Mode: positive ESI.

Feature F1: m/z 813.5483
305.2256; 13.78 = C23H29+ | 323.2346; 21.69 = C23H31O+ | 335.2346; 16.60 = C24H31O+ | 351.2304; 60.55 = C24H31O2+ | 352.2331; 22.06 | 353.2454; 57.42 = C24H33O2+ | 354.2499; 11.39 | 369.2428; 62.40 = C24H33O3+ | 370.2417; 19.90 | 371.2570; 100.00 = C24H35O3+ | 372.2602; 26.22 | 387.2505; 96.39 = C24H35O4+ | 388.2554; 32.96 | 389.2660; 98.97 = C24H37O4+ | 390.2698; 24.90 | 405.2622; 33.33 = C24H37O5+ | 406.2649; 18.08 | 407.2777; 26.22 = C24H39O5+
Interpretation: Ion formula C48H77O10+; adduct and structure open. A better scan would help confirm this. Estimated probability 0.93. Retention 308 s.

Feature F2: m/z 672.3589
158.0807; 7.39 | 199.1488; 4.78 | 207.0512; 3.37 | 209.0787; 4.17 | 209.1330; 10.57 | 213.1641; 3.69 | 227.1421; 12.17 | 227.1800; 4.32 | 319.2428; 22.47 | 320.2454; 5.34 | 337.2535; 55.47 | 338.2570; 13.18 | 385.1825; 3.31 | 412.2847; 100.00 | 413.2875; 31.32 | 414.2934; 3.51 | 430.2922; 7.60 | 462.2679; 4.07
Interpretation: Formula candidates: C33H54NO13+ (97% of fragment height). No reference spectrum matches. Retention 309 s.

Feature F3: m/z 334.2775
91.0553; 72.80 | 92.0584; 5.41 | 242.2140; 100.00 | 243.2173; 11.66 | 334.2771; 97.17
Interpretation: Best ion formula, uncertain: C21H36NO2+. A better scan would help confirm this. Retention 311 s.

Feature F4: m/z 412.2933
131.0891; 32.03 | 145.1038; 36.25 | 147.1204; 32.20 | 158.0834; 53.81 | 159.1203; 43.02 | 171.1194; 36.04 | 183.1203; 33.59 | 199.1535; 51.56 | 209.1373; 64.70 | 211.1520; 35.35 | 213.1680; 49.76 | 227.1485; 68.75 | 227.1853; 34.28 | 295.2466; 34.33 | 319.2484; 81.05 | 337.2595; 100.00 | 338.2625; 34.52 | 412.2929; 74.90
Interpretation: Neutral losses: C2H5NO2 to 337.2595. No confident formula. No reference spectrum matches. Retention 317 s.

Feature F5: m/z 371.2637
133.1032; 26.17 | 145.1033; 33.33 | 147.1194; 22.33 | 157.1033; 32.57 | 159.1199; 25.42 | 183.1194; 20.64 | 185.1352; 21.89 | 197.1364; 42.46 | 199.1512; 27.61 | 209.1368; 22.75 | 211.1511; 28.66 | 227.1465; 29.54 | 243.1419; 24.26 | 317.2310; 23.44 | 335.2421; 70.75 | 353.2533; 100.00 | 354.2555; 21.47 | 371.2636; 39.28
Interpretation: Neutral losses: H2O to 353.2533, 2 H2O to 335.2421, 3 H2O to 317.2310. Formula candidates: C21H39O3S+ (100% of fragment height). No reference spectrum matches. Retention 323 s.

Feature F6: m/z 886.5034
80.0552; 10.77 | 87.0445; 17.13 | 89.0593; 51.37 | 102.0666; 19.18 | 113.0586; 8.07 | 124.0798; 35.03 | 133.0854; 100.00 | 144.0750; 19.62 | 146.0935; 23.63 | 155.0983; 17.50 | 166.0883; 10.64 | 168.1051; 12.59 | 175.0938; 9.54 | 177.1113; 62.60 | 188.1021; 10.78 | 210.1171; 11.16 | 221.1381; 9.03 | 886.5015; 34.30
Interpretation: Fragments with one fitting formula: 89.0593 C4H9O2+, 87.0445 C4H7O2+. No confident formula. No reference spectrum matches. Retention 328 s.

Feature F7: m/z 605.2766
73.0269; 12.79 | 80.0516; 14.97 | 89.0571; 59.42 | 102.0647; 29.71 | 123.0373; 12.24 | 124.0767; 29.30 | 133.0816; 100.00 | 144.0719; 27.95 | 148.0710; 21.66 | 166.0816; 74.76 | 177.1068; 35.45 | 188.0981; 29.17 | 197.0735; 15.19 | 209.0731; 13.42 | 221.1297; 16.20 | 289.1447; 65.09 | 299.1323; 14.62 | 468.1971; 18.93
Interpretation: Fragments with one fitting formula: 102.0647 C3H8N3O+, 73.0269 C3H5O2+. No confident formula. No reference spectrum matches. Retention 333 s.

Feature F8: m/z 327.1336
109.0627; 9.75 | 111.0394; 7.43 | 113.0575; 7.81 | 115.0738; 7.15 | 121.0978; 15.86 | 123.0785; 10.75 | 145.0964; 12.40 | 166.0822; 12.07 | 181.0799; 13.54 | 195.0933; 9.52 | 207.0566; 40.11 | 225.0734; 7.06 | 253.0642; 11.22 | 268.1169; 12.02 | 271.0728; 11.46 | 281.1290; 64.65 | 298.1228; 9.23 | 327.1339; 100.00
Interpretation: Neutral losses: CH2O2 to 281.1290, C4H8 to 271.0728, C5H8O4 to 195.0933. No confident formula. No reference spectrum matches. Retention 334 s.

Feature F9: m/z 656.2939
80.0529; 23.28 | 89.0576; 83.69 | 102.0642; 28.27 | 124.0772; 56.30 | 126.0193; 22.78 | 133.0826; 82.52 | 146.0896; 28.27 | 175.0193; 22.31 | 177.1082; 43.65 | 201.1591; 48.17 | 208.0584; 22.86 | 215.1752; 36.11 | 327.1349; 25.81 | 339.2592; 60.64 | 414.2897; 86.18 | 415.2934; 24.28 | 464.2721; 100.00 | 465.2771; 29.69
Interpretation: Fragments with one fitting formula: 126.0193 C5H4NO3+, 124.0772 C7H10NO+. No confident formula. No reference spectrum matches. Retention 335 s.

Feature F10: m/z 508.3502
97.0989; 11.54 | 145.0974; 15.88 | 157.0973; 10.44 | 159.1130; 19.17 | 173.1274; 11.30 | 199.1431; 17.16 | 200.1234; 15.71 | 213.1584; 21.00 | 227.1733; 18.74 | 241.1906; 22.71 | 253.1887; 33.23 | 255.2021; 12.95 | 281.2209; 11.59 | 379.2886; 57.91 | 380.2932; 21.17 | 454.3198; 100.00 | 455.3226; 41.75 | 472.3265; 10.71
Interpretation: Neutral losses: 2 H2O to 472.3265, 3 H2O to 454.3198. No confident formula. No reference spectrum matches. Retention 363 s.

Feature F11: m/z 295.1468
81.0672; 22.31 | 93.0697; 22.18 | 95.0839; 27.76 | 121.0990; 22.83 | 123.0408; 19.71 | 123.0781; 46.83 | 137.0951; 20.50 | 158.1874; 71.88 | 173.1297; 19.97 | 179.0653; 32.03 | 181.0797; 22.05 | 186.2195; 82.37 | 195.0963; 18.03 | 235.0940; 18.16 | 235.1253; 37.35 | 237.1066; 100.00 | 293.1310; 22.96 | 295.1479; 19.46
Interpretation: Neutral losses: C2H4O2 to 235.1253. No confident formula. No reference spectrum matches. Retention 446 s.

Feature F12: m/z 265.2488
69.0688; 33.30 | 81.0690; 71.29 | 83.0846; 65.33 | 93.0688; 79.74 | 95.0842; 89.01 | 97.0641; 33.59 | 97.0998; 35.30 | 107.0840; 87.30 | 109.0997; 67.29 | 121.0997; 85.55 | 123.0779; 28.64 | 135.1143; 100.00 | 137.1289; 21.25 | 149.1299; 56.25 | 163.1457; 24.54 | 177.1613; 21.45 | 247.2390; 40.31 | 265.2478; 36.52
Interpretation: Neutral losses: H2O to 247.2390. Fragments with one fitting formula: 97.0998 C7H13+. No confident formula. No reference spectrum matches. Retention 456 s.

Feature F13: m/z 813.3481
123.0401; 22.99 = C5H8NaO2+ | 150.9995; 64.50 = C5H4NaO4+ | 197.0790; 17.50 | 209.0774; 17.61 = C9H14NaO4+ | 237.1076; 15.36 = C11H18NaO4+ | 257.0254; 28.00 | 341.3042; 15.70 = C21H41O3+ | 383.3127; 18.49 | 437.2855; 36.38 | 459.2703; 63.96 | 460.2737; 20.84 | 477.2771; 55.13 | 519.2889; 41.28 = C27H44NaO8+ | 520.2924; 19.25 | 579.3116; 100.00 | 580.3137; 32.57 | 810.0190; 18.14 | 813.3447; 83.35 = C37H58NaO18+ (precursor)
Interpretation: Likely formula C37H58O18 ([M+Na]+, ion C37H58NaO18+). A better scan would help confirm this. Estimated probability 0.72. Retention 527 s.
Structure candidates for C37H58O18 [M+Na]+, most likely first: CCCCCCCCCCCCCCCCCC(=O)OCC(COC(=O)C(OC(C)=O)C(OC(C)=O)C(=O)O)OC(=O)C(OC(C)=O)C(OC(C)=O)C(=O)O (0.40); other (0.60)

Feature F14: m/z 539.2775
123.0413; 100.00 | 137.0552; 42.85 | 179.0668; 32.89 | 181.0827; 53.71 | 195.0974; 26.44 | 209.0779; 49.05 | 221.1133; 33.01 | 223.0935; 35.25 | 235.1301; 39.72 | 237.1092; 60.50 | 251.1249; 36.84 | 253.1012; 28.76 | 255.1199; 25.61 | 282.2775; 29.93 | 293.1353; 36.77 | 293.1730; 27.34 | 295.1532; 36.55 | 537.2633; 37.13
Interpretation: Formula candidates: C27H43N2O7S+ (100% of fragment height). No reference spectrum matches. Retention 745 s.

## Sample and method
Organism or sample type: Homo sapiens
Mass spectrometer: maXis
Material: feces (swab extract)
Extract: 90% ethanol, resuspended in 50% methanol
Method: C18 RP-UHPLC, positive ESI, Bruker maXis Impact HD
Title: feeding study
